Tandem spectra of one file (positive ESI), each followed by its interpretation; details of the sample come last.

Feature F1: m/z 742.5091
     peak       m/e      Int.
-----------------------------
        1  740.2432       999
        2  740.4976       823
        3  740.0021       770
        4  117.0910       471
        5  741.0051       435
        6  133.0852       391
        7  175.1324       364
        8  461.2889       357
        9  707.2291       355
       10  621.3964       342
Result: No confident formula. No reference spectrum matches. RT = 11.0 min

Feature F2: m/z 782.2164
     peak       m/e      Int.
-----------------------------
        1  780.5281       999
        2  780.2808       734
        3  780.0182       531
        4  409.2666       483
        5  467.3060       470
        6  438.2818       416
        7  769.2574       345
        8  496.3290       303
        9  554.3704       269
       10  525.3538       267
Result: No confident formula. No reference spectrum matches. RT = 11.7 min

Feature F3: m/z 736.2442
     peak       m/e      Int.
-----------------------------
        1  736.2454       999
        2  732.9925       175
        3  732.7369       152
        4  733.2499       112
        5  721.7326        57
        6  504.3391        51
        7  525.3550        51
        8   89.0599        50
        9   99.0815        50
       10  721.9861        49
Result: By mass alone: 99.0815 C6H11O+, 89.0599 C4H9O2+. Possible markers: 89.0599 (polyethylene glycol unit). No confident formula. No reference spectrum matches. RT = 11.8 min

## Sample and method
Mass spectrometer: maXis
Method: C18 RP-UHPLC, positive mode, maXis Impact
Run type: blank
Title: FOOD Project - Plate 1
